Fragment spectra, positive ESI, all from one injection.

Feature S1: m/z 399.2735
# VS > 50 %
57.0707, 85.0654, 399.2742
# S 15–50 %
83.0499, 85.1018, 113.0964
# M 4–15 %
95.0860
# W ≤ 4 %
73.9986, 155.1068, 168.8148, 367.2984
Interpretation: Ion formula probably C22H39O6+. tR 8.6 min.
Fragment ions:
m/z 57.0707 C4H9+
m/z 83.0499 C5H7O+
m/z 85.0654 C5H9O+
m/z 85.1018 C6H13+
m/z 95.0860 C7H11+
m/z 113.0964 C7H13O+
m/z 399.2742 precursor
Candidates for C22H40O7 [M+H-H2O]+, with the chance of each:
CCCCCCC(=O)OCC(CO)(COC(=O)CCCC)COC(=O)CCCC (in silico), p=0.11
none of these, p=0.89

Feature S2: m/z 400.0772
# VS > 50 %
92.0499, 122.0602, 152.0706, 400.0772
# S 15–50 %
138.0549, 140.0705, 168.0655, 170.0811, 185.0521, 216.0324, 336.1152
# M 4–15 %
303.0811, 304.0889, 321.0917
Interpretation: [M+H]+ of C16H15F2N3O5S, probably COc1ccnc(CS(=O)(=O)c2nc3ccc(OC(F)F)cc3[nH]2)c1OC. tR 3.9 min.
Fragment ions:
m/z 122.0602 C7H8NO+
m/z 138.0549 C7H8NO2+ from *c1nccc(OC)c1OC
m/z 140.0705 C7H10NO2+ from *c1nccc(OC)c1OC
m/z 152.0706 C8H10NO2+ from *Cc1nccc(OC)c1OC
m/z 304.0889 C15H16N2O3S+•
m/z 400.0772 precursor
Candidates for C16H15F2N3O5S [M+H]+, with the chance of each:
COc1ccnc(CS(=O)(=O)c2nc3ccc(OC(F)F)cc3[nH]2)c1OC, p=0.81
none of these, p=0.19

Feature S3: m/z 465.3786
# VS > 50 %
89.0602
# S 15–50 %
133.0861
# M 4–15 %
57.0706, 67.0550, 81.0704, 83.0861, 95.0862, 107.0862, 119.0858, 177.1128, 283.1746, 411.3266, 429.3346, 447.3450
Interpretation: Ion C25H53O7+, likely [M+H]+ of C25H52O7; structure open. tR 7.4 min.
Fragment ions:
m/z 57.0706 C4H9+
m/z 67.0550 C5H7+
m/z 81.0704 C6H9+
m/z 83.0861 C6H11+
m/z 95.0862 C7H11+
m/z 107.0862 C8H11+
m/z 119.0858 C9H11+
Candidates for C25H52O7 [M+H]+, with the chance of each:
CCCCCCCCCCCCCOCCOCCOCCOCCOCCOCCO, p=0.28
none of these, p=0.72

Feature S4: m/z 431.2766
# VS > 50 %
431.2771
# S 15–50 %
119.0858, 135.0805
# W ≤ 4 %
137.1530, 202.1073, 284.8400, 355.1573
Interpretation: Ion formula probably C24H40NaO5+. tR 5.0 min.
Fragment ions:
m/z 119.0858 C9H11+
m/z 135.0805 C9H11O+
m/z 431.2771 precursor

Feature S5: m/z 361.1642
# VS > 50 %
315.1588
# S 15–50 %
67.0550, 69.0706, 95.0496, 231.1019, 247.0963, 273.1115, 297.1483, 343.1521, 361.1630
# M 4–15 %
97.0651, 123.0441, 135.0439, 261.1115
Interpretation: Ion C20H25O6+, likely [M+H]+ of C20H24O6; structure open. tR 4.0 min.
Fragment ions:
m/z 67.0550 C5H7+
m/z 69.0706 C5H9+
m/z 95.0496 C6H7O+
m/z 97.0651 C6H9O+
m/z 123.0441 C7H7O2+
m/z 135.0439 C8H7O2+
m/z 231.1019 C14H15O3+
m/z 247.0963 C14H15O4+
m/z 361.1630 precursor

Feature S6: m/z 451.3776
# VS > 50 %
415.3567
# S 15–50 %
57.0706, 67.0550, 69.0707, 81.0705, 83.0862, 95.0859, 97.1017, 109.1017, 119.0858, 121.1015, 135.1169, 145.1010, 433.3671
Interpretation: The ion is C28H51O4+. tR 8.2 min.
Fragment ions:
m/z 57.0706 C4H9+
m/z 67.0550 C5H7+
m/z 69.0707 C5H9+
m/z 81.0705 C6H9+
m/z 83.0862 C6H11+
m/z 95.0859 C7H11+
m/z 97.1017 C7H13+
m/z 109.1017 C8H13+
m/z 119.0858 C9H11+
m/z 121.1015 C9H13+
m/z 135.1169 C10H15+
m/z 145.1010 C11H13+

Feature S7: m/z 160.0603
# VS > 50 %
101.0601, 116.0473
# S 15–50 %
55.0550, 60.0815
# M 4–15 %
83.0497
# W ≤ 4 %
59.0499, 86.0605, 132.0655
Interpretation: Ion formula probably C6H10NO4+. tR 0.3 min.
Fragment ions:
m/z 55.0550 C4H7+
m/z 60.0815 C3H10N+ loss of C3O4
m/z 83.0497 C5H7O+ loss of CH3NO3
m/z 101.0601 C5H9O2+ loss of CHNO2

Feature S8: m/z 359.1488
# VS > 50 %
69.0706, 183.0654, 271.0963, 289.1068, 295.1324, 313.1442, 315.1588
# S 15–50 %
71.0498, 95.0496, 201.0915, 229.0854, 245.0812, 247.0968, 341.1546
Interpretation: The ion is C20H23O6+. tR 3.3 min.
Fragment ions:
m/z 69.0706 C5H9+
m/z 71.0498 C4H7O+
m/z 95.0496 C6H7O+
m/z 183.0654 C9H11O4+
m/z 201.0915 C13H13O2+
m/z 245.0812 C14H13O4+
m/z 247.0968 C14H15O4+
m/z 271.0963 C16H15O4+ loss of C4H8O2
m/z 313.1442 C19H21O4+ loss of CH2O2

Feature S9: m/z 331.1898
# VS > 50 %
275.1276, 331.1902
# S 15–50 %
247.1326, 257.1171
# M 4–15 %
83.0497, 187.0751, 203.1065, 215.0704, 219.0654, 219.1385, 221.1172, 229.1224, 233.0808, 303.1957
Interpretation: The ion is C20H27O4+. tR 5.6 min.

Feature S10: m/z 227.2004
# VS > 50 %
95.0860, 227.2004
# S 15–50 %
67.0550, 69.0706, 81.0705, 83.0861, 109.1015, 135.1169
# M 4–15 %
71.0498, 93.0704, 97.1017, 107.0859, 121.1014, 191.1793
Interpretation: Ion C14H27O2+, likely [M+H]+ of C14H26O2; structure open. tR 5.8 min.
Fragment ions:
m/z 67.0550 C5H7+
m/z 69.0706 C5H9+
m/z 71.0498 C4H7O+
m/z 81.0705 C6H9+
m/z 83.0861 C6H11+
m/z 93.0704 C7H9+
m/z 95.0860 C7H11+
m/z 97.1017 C7H13+
m/z 107.0859 C8H11+
m/z 109.1015 C8H13+
m/z 121.1014 C9H13+
m/z 191.1793 C14H23+ loss of 2 H2O
m/z 227.2004 precursor
Candidates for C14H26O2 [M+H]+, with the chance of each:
oxacyclopentadecan-8-one, O=C1CCCCCCCOCCCCCC1, p=0.06
14-hydroxytetradec-9-en-2-one, CC(=O)CCCCCCC=CCCCCO, p=0.05
tetradeca-5,9-diene-1,14-diol, OCCCCC=CCCC=CCCCCO, p=0.04
none of these, p=0.85

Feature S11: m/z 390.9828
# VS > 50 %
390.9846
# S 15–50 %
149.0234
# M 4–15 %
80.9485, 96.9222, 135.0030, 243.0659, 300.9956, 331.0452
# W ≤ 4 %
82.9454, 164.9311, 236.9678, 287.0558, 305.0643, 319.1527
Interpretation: Small ions: 149.0234 C8H5O3+. Often a marker: 149.0234 (phthalate); isomers are possible. tR 0.4 min.

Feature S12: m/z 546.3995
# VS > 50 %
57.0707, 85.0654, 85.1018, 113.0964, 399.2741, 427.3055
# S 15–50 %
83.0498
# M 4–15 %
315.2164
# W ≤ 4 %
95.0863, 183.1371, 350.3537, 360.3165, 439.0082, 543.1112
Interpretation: Candidate ion formulas, none certain: C29H56NO8+ 0.79. Under C29H56NO8+: fragment formulas: 427.3055 C24H43O6+, 399.2741 C22H39O6+, 113.0964 C7H13O+, 85.1018 C6H13+, 85.0654 C5H9O+, 83.0498 C5H7O+, 57.0707 C4H9+. tR 9.0 min.

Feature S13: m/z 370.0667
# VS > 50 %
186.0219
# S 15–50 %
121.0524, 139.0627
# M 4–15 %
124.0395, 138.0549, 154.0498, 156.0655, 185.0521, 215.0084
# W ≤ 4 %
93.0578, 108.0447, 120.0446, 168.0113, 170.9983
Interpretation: [M+H]+ of C15H13F2N3O4S; best candidate, uncertain: COc1c(CS(=O)c2nc3ccc(OC(F)F)cc3[nH]2)[nH]ccc1=O. Class: Benzimidazoles. tR 3.4 min.
Fragment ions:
m/z 121.0524 C7H7NO+•
m/z 124.0395 C6H6NO2+
m/z 138.0549 C7H8NO2+
m/z 139.0627 C7H9NO2+•
Candidates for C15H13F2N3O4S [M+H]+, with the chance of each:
COc1c(CS(=O)c2nc3ccc(OC(F)F)cc3[nH]2)[nH]ccc1=O, p=0.62
COc1ccnc(CS(=O)c2nc3ccc(OC(F)F)cc3[nH]2)c1O (in silico), p=0.04
none of these, p=0.34

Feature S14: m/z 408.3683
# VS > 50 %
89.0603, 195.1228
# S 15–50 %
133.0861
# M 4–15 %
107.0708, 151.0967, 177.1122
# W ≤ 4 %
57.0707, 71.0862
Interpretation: [M+NH4]+ of C22H46O5; a weak lead is 2-[2-[2-(2-tetradecoxyethoxy)ethoxy]ethoxy]ethanol, CCCCCCCCCCCCCCOCCOCCOCCOCCO or something close to it. Class: Organooxygen compounds. tR 7.8 min.
Fragment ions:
m/z 107.0708 C4H11O3+
m/z 151.0967 C6H15O4+
m/z 195.1228 C8H19O5+
Candidates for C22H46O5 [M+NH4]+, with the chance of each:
2-[2-[2-(2-tetradecoxyethoxy)ethoxy]ethoxy]ethanol, CCCCCCCCCCCCCCOCCOCCOCCOCCO, p=0.65
none of these, p=0.35

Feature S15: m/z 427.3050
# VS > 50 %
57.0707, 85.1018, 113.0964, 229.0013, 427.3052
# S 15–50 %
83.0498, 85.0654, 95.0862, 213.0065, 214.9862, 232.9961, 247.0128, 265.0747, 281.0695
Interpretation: Small ions: 113.0964 C7H13O+, 95.0862 C7H11+, 85.1018 C6H13+, 85.0654 C5H9O+, 83.0498 C5H7O+. tR 9.0 min.

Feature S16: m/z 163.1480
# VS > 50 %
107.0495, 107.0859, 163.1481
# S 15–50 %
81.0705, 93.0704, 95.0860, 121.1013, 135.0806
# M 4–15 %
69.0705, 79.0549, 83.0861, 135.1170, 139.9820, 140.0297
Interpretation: The ion is C12H19+. tR 4.7 min.
Fragment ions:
m/z 69.0705 C5H9+ loss of C7H10
m/z 79.0549 C6H7+ loss of C6H12
m/z 81.0705 C6H9+ loss of C6H10
m/z 83.0861 C6H11+ loss of C6H8
m/z 93.0704 C7H9+ loss of C5H10
m/z 95.0860 C7H11+ loss of C5H8
m/z 107.0859 C8H11+ loss of C4H8
m/z 121.1013 C9H13+ loss of C3H6
m/z 135.1170 C10H15+ loss of C2H4
m/z 163.1481 precursor

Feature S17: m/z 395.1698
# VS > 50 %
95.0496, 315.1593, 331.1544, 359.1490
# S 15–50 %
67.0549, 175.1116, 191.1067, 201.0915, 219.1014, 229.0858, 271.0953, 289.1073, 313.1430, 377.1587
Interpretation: Ion C20H27O8+, likely [M+H]+ of C20H26O8; structure open. tR 3.3 min.
Fragment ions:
m/z 67.0549 C5H7+
m/z 95.0496 C6H7O+
m/z 175.1116 C12H15O+
m/z 191.1067 C12H15O2+
m/z 201.0915 C13H13O2+
m/z 219.1014 C13H15O3+
m/z 229.0858 C14H13O3+
m/z 289.1073 C16H17O5+
m/z 315.1593 C19H23O4+ loss of CH4O4
m/z 331.1544 C19H23O5+ loss of CH2O2 + H2O
m/z 359.1490 C20H23O6+ loss of 2 H2O

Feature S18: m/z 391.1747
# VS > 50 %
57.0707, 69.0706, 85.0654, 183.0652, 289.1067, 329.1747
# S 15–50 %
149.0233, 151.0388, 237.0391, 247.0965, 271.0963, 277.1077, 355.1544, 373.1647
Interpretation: Ion C21H27O7+, likely [M+H]+ of C21H26O7; structure open. tR 3.6 min.
Fragment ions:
m/z 57.0707 C4H9+
m/z 69.0706 C5H9+
m/z 85.0654 C5H9O+
m/z 149.0233 C8H5O3+
m/z 151.0388 C8H7O3+
m/z 183.0652 C9H11O4+
m/z 237.0391 C11H9O6+
m/z 247.0965 C14H15O4+
m/z 277.1077 C15H17O5+
m/z 355.1544 C21H23O5+ loss of 2 H2O
m/z 373.1647 C21H25O6+ loss of H2O

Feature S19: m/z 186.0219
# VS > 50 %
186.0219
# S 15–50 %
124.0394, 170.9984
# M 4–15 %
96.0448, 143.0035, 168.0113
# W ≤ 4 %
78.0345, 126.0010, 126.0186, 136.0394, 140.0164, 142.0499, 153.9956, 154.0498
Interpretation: Ion C7H8NO3S+, likely [M+H]+ of C7H7NO3S; structure open. tR 3.4 min.
Fragment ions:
m/z 78.0345 C5H4N+
m/z 96.0448 C5H6NO+ loss of C2H2O2S
m/z 124.0394 C6H6NO2+ loss of CH2OS
m/z 126.0010 C5H4NOS+ loss of C2H4O2
m/z 126.0186 C5H4NO3+ loss of C2H4S
m/z 136.0394 C7H6NO2+ loss of H2OS
m/z 140.0164 C6H6NOS+ loss of CH2O2
m/z 142.0499 C6H8NO3+ loss of CS
m/z 143.0035 C5H5NO2S+•
m/z 153.9956 C6H4NO2S+ loss of CH4O
m/z 154.0498 C7H8NO3+ loss of S
m/z 168.0113 C7H6NO2S+ loss of H2O
m/z 170.9984 C6H5NO3S+•
m/z 186.0219 precursor

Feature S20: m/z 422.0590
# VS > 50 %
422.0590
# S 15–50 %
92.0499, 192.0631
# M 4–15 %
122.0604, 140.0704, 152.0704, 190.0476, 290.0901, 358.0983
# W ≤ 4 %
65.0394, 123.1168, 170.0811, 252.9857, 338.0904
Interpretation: [M+Na]+ of C16H15F2N3O5S; best candidate, uncertain: COc1ccnc(CS(=O)(=O)c2nc3ccc(OC(F)F)cc3[nH]2)c1OC. Class: Benzimidazoles. tR 3.9 min.
Fragment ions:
m/z 122.0604 C7H8NO+
m/z 140.0704 C7H10NO2+
m/z 152.0704 C8H10NO2+
m/z 290.0901 C15H13N3NaO2+
m/z 358.0983 C16H15F2N3NaO3+ loss of O2S
m/z 422.0590 precursor
Candidates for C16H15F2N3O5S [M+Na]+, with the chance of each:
COc1ccnc(CS(=O)(=O)c2nc3ccc(OC(F)F)cc3[nH]2)c1OC, p=0.52
COc1ccnc(CS(=O)(=O)c2nc3ccccc3n2OC(F)F)c1OC, p=0.07
COc1cc[n+]([O-])c(CS(=O)c2nc3ccc(OC(F)F)cc3[nH]2)c1OC, p=0.04
none of these, p=0.37

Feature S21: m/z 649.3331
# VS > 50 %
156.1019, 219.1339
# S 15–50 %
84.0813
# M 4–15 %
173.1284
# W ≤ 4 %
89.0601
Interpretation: Small ions: 156.1019 C8H14NO2+, 84.0813 C5H10N+. Often a marker: 84.0813 (lysine or pipecolate immonium); isomers are possible. Candidate ion formulas, none certain: C33H49N2O11+ 0.30. tR 4.3 min.

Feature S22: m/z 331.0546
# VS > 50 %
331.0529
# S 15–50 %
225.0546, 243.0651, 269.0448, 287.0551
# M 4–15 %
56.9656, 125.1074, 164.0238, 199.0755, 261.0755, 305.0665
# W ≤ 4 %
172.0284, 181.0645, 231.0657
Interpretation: Small ions: 125.1074 C7H13N2+. Candidate ion formulas, none certain: C9H12N6O6P+ 0.25. tR 0.8 min.

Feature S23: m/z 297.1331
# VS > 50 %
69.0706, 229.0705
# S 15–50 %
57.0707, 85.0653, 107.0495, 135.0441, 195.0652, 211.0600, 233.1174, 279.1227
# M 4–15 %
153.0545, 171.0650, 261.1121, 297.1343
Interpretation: Ion C15H21O6+, likely [M+H]+ of C15H20O6; structure open. tR 3.5 min.
Fragment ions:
m/z 57.0707 C4H9+
m/z 69.0706 C5H9+
m/z 85.0653 C5H9O+
m/z 107.0495 C7H7O+
m/z 135.0441 C8H7O2+
m/z 153.0545 C8H9O3+
m/z 171.0650 C8H11O4+
m/z 195.0652 C10H11O4+
m/z 211.0600 C10H11O5+ loss of C5H10O
m/z 229.0705 C10H13O6+ loss of C5H8
m/z 233.1174 C14H17O3+ loss of CH2O2 + H2O
m/z 261.1121 C15H17O4+ loss of 2 H2O
m/z 279.1227 C15H19O5+ loss of H2O
m/z 297.1343 precursor

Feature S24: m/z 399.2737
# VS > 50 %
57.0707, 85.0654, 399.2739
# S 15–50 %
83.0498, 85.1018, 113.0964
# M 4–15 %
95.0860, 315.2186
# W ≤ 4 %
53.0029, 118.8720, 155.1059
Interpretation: Ion formula probably C22H39O6+. tR 9.0 min.
Fragment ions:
m/z 57.0707 C4H9+
m/z 83.0498 C5H7O+
m/z 85.0654 C5H9O+
m/z 85.1018 C6H13+
m/z 95.0860 C7H11+
m/z 113.0964 C7H13O+
m/z 399.2739 precursor
Candidates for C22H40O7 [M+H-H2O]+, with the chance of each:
CCCCCCC(=O)OCC(CO)(COC(=O)CCCC)COC(=O)CCCC (in silico), p=0.11
none of these, p=0.89

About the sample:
Species: Homo sapiens
Acquired on: Q Exactive
Material: blood plasma
Extract: methanol-water (4:1)
Clinical group: healthy
Method: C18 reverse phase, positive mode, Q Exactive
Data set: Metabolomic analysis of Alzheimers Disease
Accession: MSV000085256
